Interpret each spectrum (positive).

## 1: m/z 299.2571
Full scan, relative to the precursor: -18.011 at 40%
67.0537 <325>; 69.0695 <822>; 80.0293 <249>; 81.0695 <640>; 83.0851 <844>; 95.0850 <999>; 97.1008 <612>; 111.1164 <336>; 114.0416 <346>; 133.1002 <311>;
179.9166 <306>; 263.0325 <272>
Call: A weak lead: FA 18:1;O, C18H34O3, [M+H]+. RT = 113 s Energy setting: 35.
Annotated peaks: 67.0537: C5H7+ | 69.0695: C5H9+ | 81.0695: C6H9+ | 83.0851: C6H11+ | 95.0850: C7H11+ | 97.1008: C7H13+ | 111.1164: C8H15+ | 133.1002: C10H13+

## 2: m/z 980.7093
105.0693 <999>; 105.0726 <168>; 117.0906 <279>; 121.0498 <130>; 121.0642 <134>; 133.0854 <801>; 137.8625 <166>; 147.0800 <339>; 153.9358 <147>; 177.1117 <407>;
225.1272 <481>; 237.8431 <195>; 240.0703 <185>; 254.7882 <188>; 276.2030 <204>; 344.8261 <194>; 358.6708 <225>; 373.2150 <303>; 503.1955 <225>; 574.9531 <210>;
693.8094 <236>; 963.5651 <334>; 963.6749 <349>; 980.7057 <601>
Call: Formula: undetermined. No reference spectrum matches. RT = 116 s Energy setting: 35.

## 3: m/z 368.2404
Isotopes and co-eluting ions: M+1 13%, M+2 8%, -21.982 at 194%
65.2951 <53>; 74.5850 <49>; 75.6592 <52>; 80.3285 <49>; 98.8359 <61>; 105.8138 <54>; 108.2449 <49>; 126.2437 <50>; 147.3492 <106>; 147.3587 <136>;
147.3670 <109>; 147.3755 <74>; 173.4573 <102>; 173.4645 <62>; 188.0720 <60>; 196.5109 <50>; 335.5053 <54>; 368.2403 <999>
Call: The ion is C18H35NNaO5+. Another ion of the same compound would help confirm this. RT = 146 s Energy setting: 35.

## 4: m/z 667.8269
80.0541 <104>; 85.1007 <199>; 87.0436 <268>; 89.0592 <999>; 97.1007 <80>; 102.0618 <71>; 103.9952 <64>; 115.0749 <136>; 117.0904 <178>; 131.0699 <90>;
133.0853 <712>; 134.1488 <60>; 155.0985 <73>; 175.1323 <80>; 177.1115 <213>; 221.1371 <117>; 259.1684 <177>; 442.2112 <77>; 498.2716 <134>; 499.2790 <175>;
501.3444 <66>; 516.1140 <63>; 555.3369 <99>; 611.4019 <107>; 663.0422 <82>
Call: Formula: undetermined. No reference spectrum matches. RT = 99 s Energy setting: 35.

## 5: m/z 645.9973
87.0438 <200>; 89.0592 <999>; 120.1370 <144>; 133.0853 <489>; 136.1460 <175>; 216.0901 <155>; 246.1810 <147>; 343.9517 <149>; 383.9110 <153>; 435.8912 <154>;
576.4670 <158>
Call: Formula: undetermined. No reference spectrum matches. RT = 122 s Energy setting: 35.

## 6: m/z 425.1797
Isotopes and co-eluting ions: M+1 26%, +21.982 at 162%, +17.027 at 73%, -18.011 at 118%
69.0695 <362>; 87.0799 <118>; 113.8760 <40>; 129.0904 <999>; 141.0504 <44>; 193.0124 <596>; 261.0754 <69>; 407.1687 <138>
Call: Best ion formula, uncertain: C21H29O9+. RT = 125 s Energy setting: 35.
Annotated peaks: 69.0695: C5H9+ | 87.0799: C5H11O+ | 129.0904: C7H13O2+ | 193.0124: C9H5O5+ | 261.0754: C14H13O5+ | 407.1687: C21H27O8+ (H2O lost)

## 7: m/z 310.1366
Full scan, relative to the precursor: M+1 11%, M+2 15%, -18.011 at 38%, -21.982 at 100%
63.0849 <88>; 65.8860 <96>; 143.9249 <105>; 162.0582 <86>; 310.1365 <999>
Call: The ion is C12H21N3NaO5+. Another ion of the same compound would help confirm this. RT = 140 s Energy setting: 35.

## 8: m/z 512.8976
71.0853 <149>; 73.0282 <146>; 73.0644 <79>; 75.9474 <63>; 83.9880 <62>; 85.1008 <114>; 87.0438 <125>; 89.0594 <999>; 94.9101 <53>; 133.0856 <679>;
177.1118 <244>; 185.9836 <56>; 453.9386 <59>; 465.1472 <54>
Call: Formula: undetermined. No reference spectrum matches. RT = 112 s Energy setting: 35.

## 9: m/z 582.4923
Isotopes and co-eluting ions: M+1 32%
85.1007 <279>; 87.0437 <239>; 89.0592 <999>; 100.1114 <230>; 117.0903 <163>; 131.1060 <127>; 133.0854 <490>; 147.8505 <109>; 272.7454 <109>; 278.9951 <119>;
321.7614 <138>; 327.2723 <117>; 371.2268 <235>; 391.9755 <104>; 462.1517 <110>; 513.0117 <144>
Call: The ion is C31H68NO8+. A better scan would help confirm this. RT = 102 s Energy setting: 35.
Annotated peaks: 85.1007: C6H13+ | 87.0437: C4H7O2+ | 117.0903: C6H13O2+ | 131.1060: C7H15O2+

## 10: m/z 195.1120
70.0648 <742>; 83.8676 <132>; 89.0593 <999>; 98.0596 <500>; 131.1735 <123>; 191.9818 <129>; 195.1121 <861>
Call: Possibly a dimer of the ion at 98.0596. Ranked ion formulas (unconfirmed): C10H15N2O2+ (score 0.56, explains 71%). Under C10H15N2O2+: fragments: 98.0596 C5H8NO+, 70.0648 C4H8N+. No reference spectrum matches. The spectrum may be mixed. RT = 151 s Energy setting: 35.

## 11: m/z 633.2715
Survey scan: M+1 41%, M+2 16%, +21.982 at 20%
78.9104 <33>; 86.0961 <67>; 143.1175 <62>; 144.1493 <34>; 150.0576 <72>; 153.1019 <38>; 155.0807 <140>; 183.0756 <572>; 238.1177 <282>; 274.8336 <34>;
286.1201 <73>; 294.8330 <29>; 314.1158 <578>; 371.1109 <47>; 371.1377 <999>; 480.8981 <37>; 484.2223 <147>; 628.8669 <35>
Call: Formula: undetermined. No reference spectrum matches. RT = 177 s Energy setting: 35.

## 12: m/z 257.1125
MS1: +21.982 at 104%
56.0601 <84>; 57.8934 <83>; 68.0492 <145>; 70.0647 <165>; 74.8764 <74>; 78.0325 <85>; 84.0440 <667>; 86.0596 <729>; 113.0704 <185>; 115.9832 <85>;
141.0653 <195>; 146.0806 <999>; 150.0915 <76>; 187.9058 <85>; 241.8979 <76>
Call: Best ion formula, uncertain: C11H17N2O5+. RT = 203 s Energy setting: 35.
Annotated peaks: 68.0492: C4H6N+ | 70.0647: C4H8N+ | 78.0325: C5H4N+ | 84.0440: C4H6NO+ | 86.0596: C4H8NO+ | 113.0704: C5H9N2O+ | 141.0653: C6H9N2O2+ | 146.0806: C6H12NO3+ | 150.0915: C9H12NO+

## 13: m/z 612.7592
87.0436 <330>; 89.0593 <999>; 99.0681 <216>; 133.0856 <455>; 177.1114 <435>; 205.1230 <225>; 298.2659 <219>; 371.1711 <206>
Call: Formula: undetermined. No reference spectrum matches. The spectrum may be mixed. RT = 91 s Energy setting: 35.

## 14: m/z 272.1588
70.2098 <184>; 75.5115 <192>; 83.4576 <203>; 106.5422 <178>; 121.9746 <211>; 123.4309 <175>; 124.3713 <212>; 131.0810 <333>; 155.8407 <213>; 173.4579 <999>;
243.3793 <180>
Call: Best ion formula, uncertain: C12H22N3O4+. A better scan would help confirm this. Much of the strong signal is not assigned to this ion. RT = 228 s Energy setting: 35.

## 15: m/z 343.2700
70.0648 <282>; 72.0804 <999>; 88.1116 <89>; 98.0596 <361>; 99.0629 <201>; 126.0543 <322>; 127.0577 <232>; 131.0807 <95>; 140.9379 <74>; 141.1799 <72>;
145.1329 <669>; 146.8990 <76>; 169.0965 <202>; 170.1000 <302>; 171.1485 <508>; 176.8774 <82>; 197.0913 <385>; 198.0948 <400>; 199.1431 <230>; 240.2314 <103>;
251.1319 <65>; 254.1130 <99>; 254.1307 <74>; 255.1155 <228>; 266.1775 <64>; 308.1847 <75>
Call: Formula: undetermined. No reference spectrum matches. The spectrum may be mixed. RT = 270 s Energy setting: 35.

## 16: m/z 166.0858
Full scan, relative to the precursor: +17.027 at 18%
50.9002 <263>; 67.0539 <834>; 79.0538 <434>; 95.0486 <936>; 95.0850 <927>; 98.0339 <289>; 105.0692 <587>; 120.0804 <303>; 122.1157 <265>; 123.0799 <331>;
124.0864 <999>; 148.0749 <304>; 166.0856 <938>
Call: The ion is C9H12NO2+. RT = 260 s Energy setting: 35.
Annotated peaks: 67.0539: C5H7+ (C4H5NO2 lost) | 79.0538: C6H7+ (C3H5NO2 lost) | 95.0486: C6H7O+ (C3H5NO lost) | 95.0850: C7H11+ (C2HNO2 lost) | 105.0692: C8H9+ (CH3NO2 lost) | 120.0804: C8H10N+ (CH2O2 lost) | 123.0799: C8H11O+ (HNCO lost) | 148.0749: C9H10NO+ (H2O lost) | 166.0856: C9H12NO2+ precursor

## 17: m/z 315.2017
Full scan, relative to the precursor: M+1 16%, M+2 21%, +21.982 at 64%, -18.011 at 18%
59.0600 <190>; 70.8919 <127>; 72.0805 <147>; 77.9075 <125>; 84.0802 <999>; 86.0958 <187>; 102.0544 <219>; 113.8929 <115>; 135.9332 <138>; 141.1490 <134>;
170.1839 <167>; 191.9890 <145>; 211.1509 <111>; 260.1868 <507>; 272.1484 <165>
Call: Formula: undetermined. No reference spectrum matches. RT = 158 s Energy setting: 35.

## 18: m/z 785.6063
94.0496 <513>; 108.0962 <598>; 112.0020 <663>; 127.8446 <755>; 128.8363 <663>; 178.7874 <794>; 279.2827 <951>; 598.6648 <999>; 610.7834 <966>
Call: Best ion formula, uncertain: C40H85N2O12+. Another ion of the same compound would help confirm this. Much of the strong signal is not assigned to this ion. RT = 110 s Energy setting: 35.

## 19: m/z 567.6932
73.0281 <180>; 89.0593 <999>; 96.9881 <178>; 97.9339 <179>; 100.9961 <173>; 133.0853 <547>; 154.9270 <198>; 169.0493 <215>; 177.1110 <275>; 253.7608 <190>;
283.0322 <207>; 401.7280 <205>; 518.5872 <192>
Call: Formula: undetermined. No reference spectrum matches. The spectrum may be mixed. RT = 96 s Energy setting: 35.

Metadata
Organism or sample type: Homo sapiens
Instrument: Obitrap ID-X Tribrid
Study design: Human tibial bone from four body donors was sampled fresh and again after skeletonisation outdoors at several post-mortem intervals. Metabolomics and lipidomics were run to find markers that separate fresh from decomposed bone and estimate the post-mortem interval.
Material: tibial bone
Time: 834 days post-mortem
Method: HILIC, positive ESI, metabolomics
Decomposition stage: Skeletonised
Clinical group: deceased body donor
Dataset: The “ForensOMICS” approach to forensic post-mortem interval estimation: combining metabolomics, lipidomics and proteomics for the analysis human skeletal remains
